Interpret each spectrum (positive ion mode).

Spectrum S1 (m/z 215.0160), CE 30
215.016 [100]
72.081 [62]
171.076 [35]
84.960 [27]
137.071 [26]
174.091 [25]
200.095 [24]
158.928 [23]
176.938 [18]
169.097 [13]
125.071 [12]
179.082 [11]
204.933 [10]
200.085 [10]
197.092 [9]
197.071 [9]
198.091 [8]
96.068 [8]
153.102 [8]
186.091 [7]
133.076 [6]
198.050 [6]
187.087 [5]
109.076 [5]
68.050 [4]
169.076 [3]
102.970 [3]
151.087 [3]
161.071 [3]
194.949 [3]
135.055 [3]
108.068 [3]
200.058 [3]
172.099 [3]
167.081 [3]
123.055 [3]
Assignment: Tentative composition C6H8NaO7+. This spectrum alone may not be enough to confirm it.

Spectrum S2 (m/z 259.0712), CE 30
259.072 [100] [precursor]
231.076 [72] [C12H11N2O3+ loss of CO]
127.050 [36] [C5H7N2O2+ loss of C8H4O2]
226.844 [28]
213.066 [25] [C12H9N2O2+ loss of CH2O2]
105.034 [16] [C7H5O+ loss of C6H6N2O3]
Assignment: Likely formula C13H10N2O4 ([M+H]+, ion C13H11N2O4+).

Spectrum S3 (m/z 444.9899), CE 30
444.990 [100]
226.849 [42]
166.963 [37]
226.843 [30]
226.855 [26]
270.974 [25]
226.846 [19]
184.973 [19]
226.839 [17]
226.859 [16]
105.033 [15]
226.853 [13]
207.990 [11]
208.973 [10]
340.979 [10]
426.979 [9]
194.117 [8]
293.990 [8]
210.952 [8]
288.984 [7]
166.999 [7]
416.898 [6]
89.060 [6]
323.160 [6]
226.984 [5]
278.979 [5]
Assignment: Reads as inorganic or metal-containing ion.

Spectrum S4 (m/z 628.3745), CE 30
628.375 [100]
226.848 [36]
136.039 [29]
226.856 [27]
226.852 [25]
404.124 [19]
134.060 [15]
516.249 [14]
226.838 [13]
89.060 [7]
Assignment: Ion formula C38H50N3O5+; adduct and structure open.

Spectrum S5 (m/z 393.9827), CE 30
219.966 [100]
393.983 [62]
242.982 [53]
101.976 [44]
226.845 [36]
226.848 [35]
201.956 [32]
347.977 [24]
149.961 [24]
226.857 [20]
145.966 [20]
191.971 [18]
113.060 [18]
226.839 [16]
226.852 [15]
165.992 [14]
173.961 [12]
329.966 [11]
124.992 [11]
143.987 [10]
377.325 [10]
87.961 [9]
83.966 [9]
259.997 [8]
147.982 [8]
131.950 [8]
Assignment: Reads as inorganic or metal-containing ion.

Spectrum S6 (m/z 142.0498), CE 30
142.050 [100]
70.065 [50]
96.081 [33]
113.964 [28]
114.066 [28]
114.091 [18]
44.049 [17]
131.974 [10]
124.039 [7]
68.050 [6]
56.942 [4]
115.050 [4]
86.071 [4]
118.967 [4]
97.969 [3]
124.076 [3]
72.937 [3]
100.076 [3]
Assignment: Tentative composition C6H8NO3+.

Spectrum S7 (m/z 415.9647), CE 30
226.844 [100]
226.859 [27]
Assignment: Reads as inorganic or metal-containing ion. This scan alone may not settle the call.

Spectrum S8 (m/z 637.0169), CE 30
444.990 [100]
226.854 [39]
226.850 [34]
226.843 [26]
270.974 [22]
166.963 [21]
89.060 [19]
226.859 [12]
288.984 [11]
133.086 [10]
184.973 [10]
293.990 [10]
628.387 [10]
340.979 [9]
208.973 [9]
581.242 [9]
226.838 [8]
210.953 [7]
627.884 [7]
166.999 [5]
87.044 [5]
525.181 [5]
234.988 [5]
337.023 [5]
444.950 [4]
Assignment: Low-mass fragments fit 133.086 C6H13O3+, 89.060 C4H9O2+, 87.044 C4H7O2+. Commonly read as 89.060 (polyethylene glycol unit), though other structures fit.

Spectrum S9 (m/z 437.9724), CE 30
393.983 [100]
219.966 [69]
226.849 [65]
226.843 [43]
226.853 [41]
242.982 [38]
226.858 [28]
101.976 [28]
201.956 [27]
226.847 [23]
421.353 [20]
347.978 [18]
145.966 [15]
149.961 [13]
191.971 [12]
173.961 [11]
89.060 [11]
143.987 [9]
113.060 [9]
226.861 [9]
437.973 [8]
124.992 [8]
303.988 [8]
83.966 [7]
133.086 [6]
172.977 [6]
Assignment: Reads as inorganic or metal-containing ion.

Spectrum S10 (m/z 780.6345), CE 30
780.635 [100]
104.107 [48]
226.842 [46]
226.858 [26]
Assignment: Tentative composition C46H86NO8+.

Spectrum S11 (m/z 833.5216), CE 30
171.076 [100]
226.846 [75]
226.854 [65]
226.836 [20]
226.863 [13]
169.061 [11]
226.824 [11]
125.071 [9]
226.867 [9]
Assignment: Low-mass fragments fit 171.076 C7H11N2O3+, 169.061 C7H9N2O3+, 125.071 C6H9N2O+.

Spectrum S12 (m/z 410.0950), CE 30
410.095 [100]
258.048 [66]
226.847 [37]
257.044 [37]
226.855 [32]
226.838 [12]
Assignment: Tentative composition C22H17O8+. What was isolated is the M+1 isotope of that ion.

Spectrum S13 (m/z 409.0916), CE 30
257.044 [100] [C14H9O5+ loss of C8H8O3]
409.092 [98] [precursor]
229.029 [18]
226.843 [15]
226.849 [15]
391.009 [14]
226.854 [14]
163.018 [11]
319.025 [10]
245.044 [7] [C13H9O5+ loss of C9H8O3]
287.055 [7] [C15H11O6+ loss of C7H6O2]
215.013 [6]
226.838 [6]
203.049 [5]
226.857 [5]
229.049 [5] [C13H9O4+ loss of C9H8O4]
137.039 [5]
235.002 [5]
301.014 [5]
216.992 [4]
275.033 [4]
226.861 [4]
Assignment: Tentative composition C22H17O8+.

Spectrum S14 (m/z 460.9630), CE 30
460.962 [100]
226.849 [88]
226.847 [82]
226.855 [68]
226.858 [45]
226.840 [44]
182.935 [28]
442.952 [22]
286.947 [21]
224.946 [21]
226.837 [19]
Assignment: Reads as inorganic or metal-containing ion.

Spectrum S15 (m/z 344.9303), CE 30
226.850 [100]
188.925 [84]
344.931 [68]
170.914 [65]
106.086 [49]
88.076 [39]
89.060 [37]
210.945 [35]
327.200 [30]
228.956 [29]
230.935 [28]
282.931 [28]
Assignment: Reads as inorganic or metal-containing ion.

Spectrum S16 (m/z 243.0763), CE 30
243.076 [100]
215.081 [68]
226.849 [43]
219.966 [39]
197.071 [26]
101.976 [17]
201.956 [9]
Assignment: Likely formula C13H10N2O3 ([M+H]+, ion C13H11N2O3+).
